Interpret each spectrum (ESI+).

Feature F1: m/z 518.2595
M, 4–15 %: 67.0550 [C5H7+], 81.0341 [C5H5O+], 91.0547 [C7H7+], 105.0702 [C8H9+], 109.1013 [C8H13+], 123.1172 [C9H15+], 133.1013 [C10H13+], 135.1168 [C10H15+], 187.0609 [C8H11O5+], 188.0915 [C8H14NO4+], 205.0695, 296.1142 [C14H18NO6+], 482.1170, 500.1292
S, 15–50 %: 81.0705 [C6H9+], 93.0704 [C7H9+], 107.0859 [C8H11+], 314.1231 [C14H20NO7+], 332.1338 [C14H22NO8+]
Vs, > 50 %: 95.0859 [C7H11+], 128.0707 [C6H10NO2+], 350.1446 [C14H24NO9+]
Call: Tentative composition C24H40NO11+. Elutes at 4.3 min.

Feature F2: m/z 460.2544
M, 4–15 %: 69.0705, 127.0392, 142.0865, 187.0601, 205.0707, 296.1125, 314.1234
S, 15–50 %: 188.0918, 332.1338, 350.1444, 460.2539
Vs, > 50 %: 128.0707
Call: Ranked ion formulas (unconfirmed): C22H38NO9+ 0.83; C23H42NO4S2+ 0.10. Under C22H38NO9+: assigned ions: 350.1444 C14H24NO9+, 332.1338 C14H22NO8+, 314.1234 C14H20NO7+, 205.0707 C8H13O6+, 188.0918 C8H14NO4+, 187.0601 C8H11O5+, 142.0865 C7H12NO2+, 128.0707 C6H10NO2+, 127.0392 C6H7O3+, 69.0705 C5H9+. Elutes at 5.1 min.

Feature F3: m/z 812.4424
M, 4–15 %: 82.8975, 109.1019 [C8H13+], 149.1324 [C11H17+], 159.0293 [C6H7O5+], 159.1170 [C12H15+], 161.1323 [C12H17+], 177.1640 [C13H21+], 187.1478 [C14H19+], 189.1636 [C14H21+], 203.1786 [C15H23+], 207.1748 [C14H23O+], 275.1638 [C17H23O3+], 289.1793 [C18H25O3+], 336.6578, 410.8988, 411.2882 [C27H39O3+], 433.3103 [C30H41O2+], 627.3412 [C32H51O12+]
S, 15–50 %: 141.0183 [C6H5O4+], 439.3225 [C29H43O3+]
Vs, > 50 %: 451.3206 [C30H43O3+], 469.3311 [C30H45O4+]
Call: Likely formula C41H62O15 ([M+NH4]+, ion C41H66NO15+). Elutes at 6.1 min.

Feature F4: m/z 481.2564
M, 4–15 %: 69.0705 [C5H9+], 81.0704 [C6H9+], 82.9081, 83.0862 [C6H11+], 95.0860 [C7H11+], 97.1018 [C7H13+], 98.9846 [H4O4P+], 109.1011 [C8H13+], 133.1007 [C10H13+], 211.0365 [C6H12O6P+], 217.1951 [C16H25+], 229.0470 [C6H14O7P+], 235.2053 [C16H27O+], 253.2160 [C16H29O2+], 309.2757, 336.6664, 463.2454 [C22H40O8P+]
S, 15–50 %: 327.2544 [C19H35O4+]
Vs, > 50 %: 155.0103 [C3H8O5P+], 309.2423 [C19H33O3+]
Call: Tentatively the lipid LPG 16:2 (C22H41O9P, [M+H]+). Elutes at 6.3 min.

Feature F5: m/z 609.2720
W, ≤ 4 %: 57.0799, 99.9101, 105.0682, 124.1283, 132.1651, 137.8960, 234.8044, 281.9663, 300.1841 [C18H24N2O2+•], 307.9960, 404.2696
M, 4–15 %: 508.8246, 559.2355 [C34H31N4O4+], 577.2422 [C34H33N4O5+]
S, 15–50 %: 531.2377 [C33H31N4O3+], 591.2611 [C35H35N4O5+]
Vs, > 50 %: 609.2700 [C35H37N4O6+ (precursor)]
Call: Tentative composition C35H37N4O6+. Elutes at 6.8 min.

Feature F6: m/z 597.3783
S, 15–50 %: 81.0705 [C6H9+], 95.0859 [C7H11+], 107.0857 [C8H11+], 109.1012 [C8H13+], 121.1015 [C9H13+], 123.1172 [C9H15+], 135.1170 [C10H15+], 147.1167 [C11H15+], 149.1326 [C11H17+], 155.0103, 161.1326 [C12H17+], 175.1476 [C13H19+], 189.1635 [C14H21+], 201.1640 [C15H21+], 203.1794 [C15H23+], 215.1793 [C16H23+], 219.1738 [C15H23O+], 227.1782 [C17H23+], 421.3470 [C30H45O+], 597.3785 [C36H53O7+ (precursor)]
Vs, > 50 %: 245.1900 [C17H25O+], 337.2733 [C21H37O3+]
Call: Composition C36H53O7+; not identified further. This scan alone may not settle the call. Elutes at 7.2 min.

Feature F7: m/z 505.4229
S, 15–50 %: 67.0549 [C5H7+], 69.0705 [C5H9+], 83.0861 [C6H11+], 97.1016 [C7H13+], 107.0858 [C8H11+], 123.1168 [C9H15+], 133.1012 [C10H13+], 147.1169 [C11H15+], 155.0896, 161.1324 [C12H17+], 253.2157 [C16H29O2+], 469.4049 [C32H53O2+]
Vs, > 50 %: 81.0704 [C6H9+], 95.0859 [C7H11+], 109.1014 [C8H13+], 121.1013 [C9H13+], 135.1168 [C10H15+], 137.0597 [C8H9O2+], 154.0861, 217.1950 [C16H25+], 235.2055 [C16H27O+], 487.4142 [C32H55O3+]
Call: Tentative composition C32H57O4+. Elutes at 7.7 min.

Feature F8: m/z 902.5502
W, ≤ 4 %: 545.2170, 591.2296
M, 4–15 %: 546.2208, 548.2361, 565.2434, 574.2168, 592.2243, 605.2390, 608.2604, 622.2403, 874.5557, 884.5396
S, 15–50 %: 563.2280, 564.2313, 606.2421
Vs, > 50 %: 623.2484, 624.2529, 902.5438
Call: Tentative composition C55H73N4O7+. The selected precursor is its M+1 isotope peak. Elutes at 8.0 min.

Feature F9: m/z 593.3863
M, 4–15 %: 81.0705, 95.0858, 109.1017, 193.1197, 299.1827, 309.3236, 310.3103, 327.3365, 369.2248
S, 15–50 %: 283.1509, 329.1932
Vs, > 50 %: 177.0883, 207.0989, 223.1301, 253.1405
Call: Low-mass fragments fit 109.1017 C8H13+, 95.0858 C7H11+. Elutes at 8.4 min.

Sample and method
Species: Amphicarpaea bracteata
Instrument: Orbitrap Fusion
Setting: botanical garden, adult live plants
Study: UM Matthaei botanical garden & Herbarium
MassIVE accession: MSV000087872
